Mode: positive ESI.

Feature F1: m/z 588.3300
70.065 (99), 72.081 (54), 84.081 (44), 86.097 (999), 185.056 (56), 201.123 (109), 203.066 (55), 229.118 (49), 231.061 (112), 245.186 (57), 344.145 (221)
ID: By mass alone: 86.097 C5H12N+, 72.081 C4H10N+, 70.065 C4H8N+. Often a marker: 86.097 (leucine or isoleucine immonium); isomers are possible. Formula: undetermined. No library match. RT 3.4 min.

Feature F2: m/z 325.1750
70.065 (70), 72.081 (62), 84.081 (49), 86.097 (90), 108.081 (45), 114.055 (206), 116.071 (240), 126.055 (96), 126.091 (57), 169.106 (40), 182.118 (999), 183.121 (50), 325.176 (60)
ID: By mass alone: 126.091 C7H12NO+, 126.055 C6H8NO2+, 116.071 C5H10NO2+, 114.055 C5H8NO2+, 86.097 C5H12N+, 72.081 C4H10N+, 70.065 C4H8N+. Ranked ion formulas (unconfirmed): C16H25N2O5+ (score 0.36, explains 89%). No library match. RT 3.4 min.

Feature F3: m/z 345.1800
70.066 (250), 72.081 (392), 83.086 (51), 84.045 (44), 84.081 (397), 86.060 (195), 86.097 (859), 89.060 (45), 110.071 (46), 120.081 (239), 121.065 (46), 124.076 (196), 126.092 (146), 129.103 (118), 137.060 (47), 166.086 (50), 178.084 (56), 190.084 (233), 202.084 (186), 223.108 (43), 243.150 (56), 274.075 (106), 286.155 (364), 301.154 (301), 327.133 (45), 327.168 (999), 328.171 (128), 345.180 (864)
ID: By mass alone: 129.103 C6H13N2O+, 126.092 C7H12NO+, 124.076 C7H10NO+, 120.081 C8H10N+, 86.097 C5H12N+, 86.060 C4H8NO+, 84.081 C5H10N+, 83.086 C6H11+, 72.081 C4H10N+, 70.066 C4H8N+. Often a marker: 120.081 (phenylalanine immonium), 86.097 (leucine or isoleucine immonium), 84.081 (lysine or pipecolate immonium); isomers are possible. Formula: undetermined. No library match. RT 3.4 min.

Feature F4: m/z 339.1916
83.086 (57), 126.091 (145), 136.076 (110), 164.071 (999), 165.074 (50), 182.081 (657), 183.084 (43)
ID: Ranked ion formulas (unconfirmed): C17H27N2O5+ (score 0.75, explains 89%). The first would be C17H26N2O5 as [M+H]+. Under C17H27N2O5+: fragment formulas: 182.081 C9H12NO3+, 164.071 C9H10NO2+, 136.076 C8H10NO+, 126.091 C7H12NO+, 83.086 C6H11+. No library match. RT 3.4 min.

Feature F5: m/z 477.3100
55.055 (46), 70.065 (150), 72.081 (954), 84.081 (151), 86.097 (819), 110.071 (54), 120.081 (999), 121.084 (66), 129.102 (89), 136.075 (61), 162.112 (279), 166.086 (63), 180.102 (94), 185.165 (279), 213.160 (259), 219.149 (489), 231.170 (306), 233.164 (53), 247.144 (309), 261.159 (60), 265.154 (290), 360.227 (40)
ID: By mass alone: 162.112 C7H16NO3+, 129.102 C6H13N2O+, 120.081 C8H10N+, 110.071 C5H8N3+, 86.097 C5H12N+, 84.081 C5H10N+, 72.081 C4H10N+, 70.065 C4H8N+. Often a marker: 120.081 (phenylalanine immonium), 86.097 (leucine or isoleucine immonium), 84.081 (lysine or pipecolate immonium); isomers are possible. Ranked ion formulas (unconfirmed): C30H41N2O3+ (score 0.24, explains 95%). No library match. RT 3.4 min.

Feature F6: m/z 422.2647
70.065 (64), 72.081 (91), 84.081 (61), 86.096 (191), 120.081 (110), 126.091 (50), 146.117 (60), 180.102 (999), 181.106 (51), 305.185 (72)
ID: Ion formula probably C22H36N3O5+. RT 3.4 min.
Peak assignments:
  70.065 C4H8N+
  72.081 C4H10N+
  84.081 C5H10N+
  86.096 C5H12N+
  120.081 C8H10N+
  126.091 C7H12NO+
  146.117 C7H16NO2+
  180.102 C10H14NO2+
  305.185 C17H25N2O3+
Possible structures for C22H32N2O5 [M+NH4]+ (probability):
  COC(=O)C(Cc1ccccc1)NC(=O)C1CCC(NC(=O)OC(C)(C)C)CC1 (in silico) 10%
  COC(=O)C(Cc1ccccc1)NC(=O)C1(NC(=O)OC(C)(C)C)CCCCC1 8%
  COC(=O)C(Cc1ccccc1)NC(=O)CC1CCN(C(=O)OC(C)(C)C)CC1 3%
  other 79%

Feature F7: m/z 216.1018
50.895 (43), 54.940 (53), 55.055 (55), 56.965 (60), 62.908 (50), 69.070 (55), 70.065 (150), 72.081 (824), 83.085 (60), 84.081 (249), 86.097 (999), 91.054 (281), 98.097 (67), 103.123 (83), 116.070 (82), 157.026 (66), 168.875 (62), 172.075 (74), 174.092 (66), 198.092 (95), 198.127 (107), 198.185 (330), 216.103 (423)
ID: Ion formula probably C13H14NO2+. RT 3.4 min.

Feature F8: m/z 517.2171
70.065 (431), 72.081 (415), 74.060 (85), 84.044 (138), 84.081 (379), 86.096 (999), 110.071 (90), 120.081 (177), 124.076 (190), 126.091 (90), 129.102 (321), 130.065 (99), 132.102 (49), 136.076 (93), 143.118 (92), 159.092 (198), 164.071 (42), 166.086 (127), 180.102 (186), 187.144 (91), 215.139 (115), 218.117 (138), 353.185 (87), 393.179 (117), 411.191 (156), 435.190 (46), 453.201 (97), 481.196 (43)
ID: Ranked ion formulas (unconfirmed): C26H33N2O9+ (score 0.84, explains 100%). The first would be C26H32N2O9 as [M+H]+. Under C26H33N2O9+: assigned ions: 481.196 C26H29N2O7+, 453.201 C25H29N2O6+, 435.190 C25H27N2O5+, 411.191 C23H27N2O5+, 353.185 C21H25N2O3+, 218.117 C13H16NO2+, 215.139 C10H19N2O3+, 187.144 C9H19N2O2+, 180.102 C10H14NO2+, 166.086 C9H12NO2+, 164.071 C9H10NO2+, 159.092 C10H11N2+, 143.118 C7H15N2O+, 136.076 C8H10NO+, 132.102 C6H14NO2+, 130.065 C9H8N+, 129.102 C6H13N2O+, 126.091 C7H12NO+, 124.076 C7H10NO+, 120.081 C8H10N+, 86.096 C5H12N+, 84.081 C5H10N+, 84.044 C4H6NO+, 74.060 C3H8NO+, 72.081 C4H10N+, 70.065 C4H8N+. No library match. RT 3.5 min.

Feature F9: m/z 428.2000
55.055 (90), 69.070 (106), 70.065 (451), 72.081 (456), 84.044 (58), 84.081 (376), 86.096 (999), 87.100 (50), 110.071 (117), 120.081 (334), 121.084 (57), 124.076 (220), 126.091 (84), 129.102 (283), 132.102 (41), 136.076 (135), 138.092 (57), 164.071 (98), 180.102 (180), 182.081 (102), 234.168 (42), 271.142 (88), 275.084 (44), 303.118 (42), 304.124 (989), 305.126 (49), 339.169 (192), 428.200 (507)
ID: Ranked ion formulas (unconfirmed): C23H30N3O3S+ (score 0.74, explains 92%). The first would be C23H29N3O3S as [M+H]+. Under C23H30N3O3S+: fragment formulas: 275.084 C14H15N2O2S+, 182.081 C9H12NO3+, 180.102 C10H14NO2+, 164.071 C9H10NO2+, 138.092 C8H12NO+, 136.076 C8H10NO+, 132.102 C6H14NO2+, 129.102 C6H13N2O+, 126.091 C7H12NO+, 124.076 C7H10NO+, 120.081 C8H10N+, 110.071 C5H8N3+, 86.096 C5H12N+, 84.081 C5H10N+, 84.044 C4H6NO+, 72.081 C4H10N+, 70.065 C4H8N+, 69.070 C5H9+, 55.055 C4H7+. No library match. RT 3.5 min.

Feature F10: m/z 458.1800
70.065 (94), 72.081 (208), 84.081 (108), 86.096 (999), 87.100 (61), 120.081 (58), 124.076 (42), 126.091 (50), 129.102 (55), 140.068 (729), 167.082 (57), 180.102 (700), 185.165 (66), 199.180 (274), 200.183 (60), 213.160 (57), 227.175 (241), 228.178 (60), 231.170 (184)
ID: By mass alone: 167.082 C8H11N2O2+, 129.102 C6H13N2O+, 126.091 C7H12NO+, 120.081 C8H10N+, 86.096 C5H12N+, 84.081 C5H10N+, 72.081 C4H10N+, 70.065 C4H8N+. Often a marker: 86.096 (leucine or isoleucine immonium); isomers are possible. Formula: undetermined. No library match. RT 3.5 min.

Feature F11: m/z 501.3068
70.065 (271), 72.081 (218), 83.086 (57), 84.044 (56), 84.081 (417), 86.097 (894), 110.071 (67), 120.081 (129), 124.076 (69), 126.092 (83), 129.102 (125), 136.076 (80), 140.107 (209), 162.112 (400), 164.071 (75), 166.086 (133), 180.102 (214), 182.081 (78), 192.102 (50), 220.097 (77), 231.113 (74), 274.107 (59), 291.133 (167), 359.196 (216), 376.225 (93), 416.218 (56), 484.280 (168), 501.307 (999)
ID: Ion formula probably C27H41N4O5+. RT 3.5 min.
Peak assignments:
  70.065 C4H8N+
  72.081 C4H10N+
  83.086 C6H11+
  84.044 C4H6NO+
  84.081 C5H10N+
  86.097 C5H12N+
  110.071 C5H8N3+
  120.081 C8H10N+
  124.076 C7H10NO+
  126.092 C7H12NO+
  129.102 C6H13N2O+
  136.076 C8H10NO+
  140.107 C8H14NO+
  162.112 C7H16NO3+
  164.071 C9H10NO2+
  166.086 C9H12NO2+
  180.102 C10H14NO2+
  182.081 C9H12NO3+
  192.102 C11H14NO2+
  220.097 C12H14NO3+
  231.113 C13H15N2O2+
  274.107 C15H16NO4+
  291.133 C15H19N2O4+
  359.196 C20H27N2O4+
  416.218 C22H30N3O5+
  484.280 C27H38N3O5+
  501.307 C27H41N4O5+ (precursor)

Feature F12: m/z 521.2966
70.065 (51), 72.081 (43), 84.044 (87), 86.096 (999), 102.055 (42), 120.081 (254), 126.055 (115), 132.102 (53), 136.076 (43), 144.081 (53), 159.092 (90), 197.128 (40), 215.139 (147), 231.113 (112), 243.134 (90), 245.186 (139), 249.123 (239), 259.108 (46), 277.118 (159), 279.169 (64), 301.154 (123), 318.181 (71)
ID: Ion C26H41N4O7+, likely [M+H]+ of C26H40N4O7; structure open. RT 3.5 min.
Peak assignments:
  70.065 C4H8N+
  72.081 C4H10N+
  84.044 C4H6NO+
  86.096 C5H12N+
  102.055 C4H8NO2+
  120.081 C8H10N+
  126.055 C6H8NO2+
  132.102 C6H14NO2+
  136.076 C8H10NO+
  144.081 C10H10N+
  159.092 C10H11N2+
  197.128 C10H17N2O2+
  215.139 C10H19N2O3+
  231.113 C13H15N2O2+
  243.134 C11H19N2O4+
  245.186 C12H25N2O3+
  249.123 C13H17N2O3+
  259.108 C14H15N2O3+
  277.118 C14H17N2O4+
  279.169 C15H23N2O3+
  301.154 C17H21N2O3+
  318.181 C17H24N3O3+

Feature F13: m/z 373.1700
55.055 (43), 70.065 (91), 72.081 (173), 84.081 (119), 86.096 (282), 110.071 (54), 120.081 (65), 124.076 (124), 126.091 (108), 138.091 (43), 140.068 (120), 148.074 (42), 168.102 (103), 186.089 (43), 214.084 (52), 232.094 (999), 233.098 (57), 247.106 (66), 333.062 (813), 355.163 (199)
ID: By mass alone: 126.091 C7H12NO+, 124.076 C7H10NO+, 120.081 C8H10N+, 110.071 C5H8N3+, 86.096 C5H12N+, 84.081 C5H10N+, 72.081 C4H10N+, 70.065 C4H8N+. Often a marker: 86.096 (leucine or isoleucine immonium); isomers are possible. Formula: undetermined. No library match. RT 3.5 min.

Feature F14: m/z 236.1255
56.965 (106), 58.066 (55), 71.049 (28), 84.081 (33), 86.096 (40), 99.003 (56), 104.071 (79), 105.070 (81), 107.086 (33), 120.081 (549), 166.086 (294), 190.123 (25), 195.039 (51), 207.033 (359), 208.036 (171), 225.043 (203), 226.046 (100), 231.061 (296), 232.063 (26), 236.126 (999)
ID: By mass alone: 107.086 C8H11+, 104.071 C4H10NO2+, 86.096 C5H12N+, 84.081 C5H10N+, 71.049 C4H7O+, 58.066 C3H8N+. Formula: undetermined. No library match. RT 3.6 min.

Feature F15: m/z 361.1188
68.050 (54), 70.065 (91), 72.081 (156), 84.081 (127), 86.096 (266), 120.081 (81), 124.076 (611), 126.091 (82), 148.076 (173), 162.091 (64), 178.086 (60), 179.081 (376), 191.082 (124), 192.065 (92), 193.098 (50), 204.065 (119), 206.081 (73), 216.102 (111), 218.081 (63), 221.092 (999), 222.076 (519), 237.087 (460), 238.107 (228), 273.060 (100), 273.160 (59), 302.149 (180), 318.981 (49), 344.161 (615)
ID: By mass alone: 126.091 C7H12NO+, 124.076 C7H10NO+, 120.081 C8H10N+, 86.096 C5H12N+, 84.081 C5H10N+, 72.081 C4H10N+, 70.065 C4H8N+, 68.050 C4H6N+. Often a marker: 86.096 (leucine or isoleucine immonium); isomers are possible. Formula: undetermined. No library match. RT 3.6 min.

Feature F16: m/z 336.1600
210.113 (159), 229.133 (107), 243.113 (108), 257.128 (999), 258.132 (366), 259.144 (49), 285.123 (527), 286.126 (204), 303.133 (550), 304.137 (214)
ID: Likely metal adduct ion. RT 3.6 min.

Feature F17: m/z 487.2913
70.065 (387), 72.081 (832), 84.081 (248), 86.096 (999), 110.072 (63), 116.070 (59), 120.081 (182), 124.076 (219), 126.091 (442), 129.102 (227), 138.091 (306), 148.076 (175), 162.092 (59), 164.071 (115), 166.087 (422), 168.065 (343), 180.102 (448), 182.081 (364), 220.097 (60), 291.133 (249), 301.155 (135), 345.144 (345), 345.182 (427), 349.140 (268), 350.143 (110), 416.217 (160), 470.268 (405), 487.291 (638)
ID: Ion formula probably C26H39N4O5+. RT 3.6 min.
Peak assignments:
  70.065 C4H8N+
  72.081 C4H10N+
  84.081 C5H10N+
  86.096 C5H12N+
  110.072 C5H8N3+
  116.070 C5H10NO2+
  120.081 C8H10N+
  124.076 C7H10NO+
  126.091 C7H12NO+
  129.102 C6H13N2O+
  138.091 C8H12NO+
  148.076 C9H10NO+
  162.092 C10H12NO+
  164.071 C9H10NO2+
  166.087 C9H12NO2+
  168.065 C8H10NO3+
  180.102 C10H14NO2+
  182.081 C9H12NO3+
  220.097 C12H14NO3+
  291.133 C15H19N2O4+
  301.155 C17H21N2O3+
  345.144 C18H21N2O5+
  345.182 C19H25N2O4+
  416.217 C22H30N3O5+
  487.291 C26H39N4O5+ (precursor)

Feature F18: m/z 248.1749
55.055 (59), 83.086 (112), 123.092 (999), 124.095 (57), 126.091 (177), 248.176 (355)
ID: By mass alone: 126.091 C7H12NO+, 123.092 C7H11N2+, 83.086 C6H11+, 55.055 C4H7+. Ranked ion formulas (unconfirmed): C14H22N3O+ (score 0.32, explains 80%). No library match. RT 3.6 min.

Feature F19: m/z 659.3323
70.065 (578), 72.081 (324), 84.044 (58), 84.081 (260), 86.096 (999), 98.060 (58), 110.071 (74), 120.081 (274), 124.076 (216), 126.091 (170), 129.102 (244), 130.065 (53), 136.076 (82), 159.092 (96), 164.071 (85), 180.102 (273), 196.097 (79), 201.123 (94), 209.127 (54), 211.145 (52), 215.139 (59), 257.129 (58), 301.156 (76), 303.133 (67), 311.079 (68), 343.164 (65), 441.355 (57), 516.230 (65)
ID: By mass alone: 159.092 C10H11N2+, 136.076 C8H10NO+, 130.065 C9H8N+, 129.102 C6H13N2O+, 126.091 C7H12NO+, 124.076 C7H10NO+, 120.081 C8H10N+, 110.071 C5H8N3+, 98.060 C5H8NO+, 86.096 C5H12N+, 84.081 C5H10N+, 84.044 C4H6NO+, 72.081 C4H10N+, 70.065 C4H8N+. Often a marker: 120.081 (phenylalanine immonium), 86.096 (leucine or isoleucine immonium), 84.081 (lysine or pipecolate immonium); isomers are possible. Ranked ion formulas (unconfirmed): C38H47N2O8+ (score 0.15, explains 97%). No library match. RT 3.6 min.

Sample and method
Organism or sample type: Homo sapiens
MS platform: Q Exactive
Preparation in this study: Stool (about 30 mg) extracted; C18 reversed-phase LC-MS/MS, positive mode, Q Exactive; 5 µL injection.
Method: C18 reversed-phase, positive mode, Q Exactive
Material: feces
Clinical group: inflammatory bowel disease
Study: SEED - Hyperbaric
Tags: stool
